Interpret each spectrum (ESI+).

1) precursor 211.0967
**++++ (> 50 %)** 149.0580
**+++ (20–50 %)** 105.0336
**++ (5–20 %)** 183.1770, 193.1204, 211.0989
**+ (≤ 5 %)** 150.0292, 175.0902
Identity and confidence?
[M+H]+ of C11H14O4, probably 2-(2-Hydroxyethoxy)ethyl benzoate, O=C(OCCOCCO)c1ccccc1. Class: Benzene and substituted derivatives. A better scan would help confirm this. Elutes at 3.8 min.
Peak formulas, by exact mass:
  211.0989 C11H15O4+ precursor
  149.0580 C9H9O2+ (loss of C2H6O2)
  105.0336 C7H5O+ benzoyl
Candidates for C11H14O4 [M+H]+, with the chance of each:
  2-(2-Hydroxyethoxy)ethyl benzoate, O=C(OCCOCCO)c1ccccc1 0.71
  other 0.29

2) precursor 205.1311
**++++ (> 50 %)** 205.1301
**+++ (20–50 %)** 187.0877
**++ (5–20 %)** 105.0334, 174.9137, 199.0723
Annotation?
The ion is C10H18N2NaO+. This ion alone may not settle the call. Elutes at 3.8 min.

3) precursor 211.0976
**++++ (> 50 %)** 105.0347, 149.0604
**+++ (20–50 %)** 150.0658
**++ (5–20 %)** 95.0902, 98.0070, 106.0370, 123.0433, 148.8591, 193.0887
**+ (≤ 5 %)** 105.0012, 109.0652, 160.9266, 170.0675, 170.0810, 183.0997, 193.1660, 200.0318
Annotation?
[M+H]+ of C11H14O4, probably 2-(2-Hydroxyethoxy)ethyl benzoate, O=C(OCCOCCO)c1ccccc1. Class: Benzene and substituted derivatives. Elutes at 3.8 min.
Peak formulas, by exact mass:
  183.0997 C10H15O3+ (loss of CO)
  149.0604 C9H9O2+ (loss of C2H6O2)
  123.0433 C7H7O2+ (loss of C4H8O2)
  105.0347 C7H5O+ benzoyl
Candidates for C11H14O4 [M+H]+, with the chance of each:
  2-(2-Hydroxyethoxy)ethyl benzoate, O=C(OCCOCCO)c1ccccc1 0.74
  other 0.26

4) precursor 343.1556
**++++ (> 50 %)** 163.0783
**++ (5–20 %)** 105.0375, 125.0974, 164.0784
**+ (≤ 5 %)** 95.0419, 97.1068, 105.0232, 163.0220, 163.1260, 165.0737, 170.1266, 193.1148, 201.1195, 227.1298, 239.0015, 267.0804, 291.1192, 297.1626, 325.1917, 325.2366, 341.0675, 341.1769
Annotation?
Tentative composition C20H23O5+. A better scan would help confirm this. Some main peaks are unassigned, so the spectrum may be mixed. Elutes at 3.9 min.

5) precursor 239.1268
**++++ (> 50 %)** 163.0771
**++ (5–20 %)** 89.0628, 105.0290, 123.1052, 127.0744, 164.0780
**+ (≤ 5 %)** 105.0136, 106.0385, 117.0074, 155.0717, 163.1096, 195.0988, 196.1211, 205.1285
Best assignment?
C13H19O4+; most likely C13H18O4 as [M+H]+. No structure assigned. Class: Benzene and substituted derivatives. A better scan would help confirm this. Elutes at 3.9 min.
Peak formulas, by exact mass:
  163.0771 C10H11O2+ (loss of C3H8O2)
  127.0744 C7H11O2+
Candidates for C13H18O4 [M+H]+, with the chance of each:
  1-(2-hydroxypropoxy)propan-2-yl benzoate, CC(O)COCC(C)OC(=O)c1ccccc1 0.17
  1-(1-hydroxypropan-2-yloxy)propan-2-yl benzoate, CC(CO)OCC(C)OC(=O)c1ccccc1 0.08
  2-(2-hydroxypropoxy)propyl benzoate, CC(O)COC(C)COC(=O)c1ccccc1 0.08
  3-(3-hydroxypropoxy)propyl benzoate, O=C(OCCCOCCCO)c1ccccc1 0.05
  2-(1-hydroxypropan-2-yloxy)propyl benzoate, CC(CO)OC(C)COC(=O)c1ccccc1 0.04
  other 0.58

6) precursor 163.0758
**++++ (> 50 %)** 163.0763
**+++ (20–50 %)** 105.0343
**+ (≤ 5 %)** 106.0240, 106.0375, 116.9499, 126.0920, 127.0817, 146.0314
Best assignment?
Tentative composition C10H11O2+. Possibly formed in the source. Elutes at 3.9 min.
Peak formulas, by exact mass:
  163.0763 C10H11O2+ precursor
  105.0343 C7H5O+ (loss of C3H6O)

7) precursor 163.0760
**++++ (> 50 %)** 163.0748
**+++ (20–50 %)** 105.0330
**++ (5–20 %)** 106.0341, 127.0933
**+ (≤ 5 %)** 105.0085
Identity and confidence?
Tentative composition C10H11O2+. Possibly formed in the source. Elutes at 4.0 min.
Peak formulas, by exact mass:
  163.0748 C10H11O2+ precursor
  105.0330 C7H5O+ (loss of C3H6O)

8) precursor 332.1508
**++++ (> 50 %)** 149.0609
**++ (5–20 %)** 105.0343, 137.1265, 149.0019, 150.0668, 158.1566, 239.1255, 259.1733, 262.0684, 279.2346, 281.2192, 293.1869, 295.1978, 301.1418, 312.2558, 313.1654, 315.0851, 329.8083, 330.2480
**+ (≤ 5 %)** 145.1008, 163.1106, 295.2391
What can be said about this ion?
[M+NH4]+ of C18H18O5, probably Diethylene glycol dibenzoate, O=C(OCCOCCOC(=O)c1ccccc1)c1ccccc1. A better scan would help confirm this. Elutes at 4.0 min.
Peak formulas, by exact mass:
  262.0684 C13H12NO5+ (loss of C5H10)
  239.1255 C13H19O4+ (loss of C5H3NO)
  163.1106 C11H15O+
  149.0609 C9H9O2+
  145.1008 C11H13+
  105.0343 C7H5O+ benzoyl
Candidates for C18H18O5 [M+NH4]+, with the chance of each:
  Diethylene glycol dibenzoate, O=C(OCCOCCOC(=O)c1ccccc1)c1ccccc1 0.72
  other 0.28

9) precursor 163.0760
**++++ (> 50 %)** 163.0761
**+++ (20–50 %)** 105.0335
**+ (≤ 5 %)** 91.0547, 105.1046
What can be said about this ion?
C10H11O2+; most likely C10H10O2 as [M+H]+. No structure assigned. Elutes at 4.0 min.
Peak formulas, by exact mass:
  163.0761 C10H11O2+ precursor
  105.0335 C7H5O+ (loss of C3H6O)
  91.0547 C7H7+ (loss of C3H4O2)
Candidates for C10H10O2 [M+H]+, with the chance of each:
  Benzoylacetone, CC(=O)CC(=O)c1ccccc1 0.30
  Allyl benzoate, C=CCOC(=O)c1ccccc1 0.12
  5-ethoxy-2-benzofuran, CCOc1ccc2cocc2c1 0.10
  other 0.48

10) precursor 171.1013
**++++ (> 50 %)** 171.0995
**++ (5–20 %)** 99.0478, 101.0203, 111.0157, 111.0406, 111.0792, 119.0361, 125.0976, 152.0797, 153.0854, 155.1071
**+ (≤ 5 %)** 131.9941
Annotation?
C9H15O3+; most likely C9H14O3 as [M+H]+. No structure assigned. Elutes at 4.1 min.

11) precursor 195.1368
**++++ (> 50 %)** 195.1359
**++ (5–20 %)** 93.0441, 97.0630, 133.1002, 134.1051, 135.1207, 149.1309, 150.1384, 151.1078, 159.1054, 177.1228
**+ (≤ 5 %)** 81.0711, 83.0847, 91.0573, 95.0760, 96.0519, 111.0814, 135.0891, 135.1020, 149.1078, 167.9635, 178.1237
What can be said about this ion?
Tentative composition C12H19O2+. Elutes at 4.1 min.

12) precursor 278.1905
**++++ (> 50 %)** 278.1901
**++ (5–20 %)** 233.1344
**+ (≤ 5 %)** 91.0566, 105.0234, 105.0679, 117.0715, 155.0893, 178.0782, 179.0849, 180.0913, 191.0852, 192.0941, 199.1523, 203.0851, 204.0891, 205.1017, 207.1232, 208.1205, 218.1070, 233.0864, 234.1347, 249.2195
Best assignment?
The ion is C20H24N+. A better scan would help confirm this. Elutes at 4.2 min.
Peak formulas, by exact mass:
  278.1901 C20H24N+ precursor
  233.1344 C18H17+ (loss of C2H7N)
  205.1017 C16H13+ (loss of C4H11N)
  191.0852 C15H11+ (loss of C5H13N)
  179.0849 C14H11+ (loss of C6H13N)
  117.0715 C9H9+

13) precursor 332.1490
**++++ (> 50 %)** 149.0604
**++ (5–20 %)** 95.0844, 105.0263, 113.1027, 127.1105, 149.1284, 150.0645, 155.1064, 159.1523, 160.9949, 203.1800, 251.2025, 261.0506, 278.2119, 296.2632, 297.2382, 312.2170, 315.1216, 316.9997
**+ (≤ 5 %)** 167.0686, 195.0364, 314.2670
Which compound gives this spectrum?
Tentative composition C18H22NO5+. Elutes at 4.2 min.
Peak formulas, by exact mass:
  315.1216 C18H19O5+ (loss of NH3)
  167.0686 C9H11O3+
  155.1064 C9H15O2+
  149.0604 C9H9O2+
  127.1105 C8H15O+
  95.0844 C7H11+

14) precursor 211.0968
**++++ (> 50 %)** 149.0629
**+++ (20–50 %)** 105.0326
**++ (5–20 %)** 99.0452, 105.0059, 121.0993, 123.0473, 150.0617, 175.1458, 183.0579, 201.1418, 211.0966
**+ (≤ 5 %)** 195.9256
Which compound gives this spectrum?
Tentative composition C11H15O4+. A better scan would help confirm this. Some main peaks are unassigned, so the spectrum may be mixed. Elutes at 4.2 min.

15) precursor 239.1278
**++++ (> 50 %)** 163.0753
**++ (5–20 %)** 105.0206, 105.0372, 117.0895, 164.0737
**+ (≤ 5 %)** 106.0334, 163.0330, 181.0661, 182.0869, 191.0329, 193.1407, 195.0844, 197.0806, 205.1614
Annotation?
C13H19O4+; most likely C13H18O4 as [M+H]+. No structure assigned. Class: Benzene and substituted derivatives. A better scan would help confirm this. Elutes at 4.3 min.
Peak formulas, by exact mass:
  163.0753 C10H11O2+ (loss of C3H8O2)
  117.0895 C6H13O2+
Candidates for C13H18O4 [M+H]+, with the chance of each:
  1-(2-hydroxypropoxy)propan-2-yl benzoate, CC(O)COCC(C)OC(=O)c1ccccc1 0.17
  1-(1-hydroxypropan-2-yloxy)propan-2-yl benzoate, CC(CO)OCC(C)OC(=O)c1ccccc1 0.08
  2-(2-hydroxypropoxy)propyl benzoate, CC(O)COC(C)COC(=O)c1ccccc1 0.08
  3-(3-hydroxypropoxy)propyl benzoate, O=C(OCCCOCCCO)c1ccccc1 0.05
  2-(1-hydroxypropan-2-yloxy)propyl benzoate, CC(CO)OC(C)COC(=O)c1ccccc1 0.04
  other 0.58

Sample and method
Source given for the study: environmental samples
Mass spectrometer: maXis
Material: soil swab near human cadaver
Method: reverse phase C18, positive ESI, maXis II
Setting: semi-arid steppe facility
Treatment: cadaver decomposition
Project: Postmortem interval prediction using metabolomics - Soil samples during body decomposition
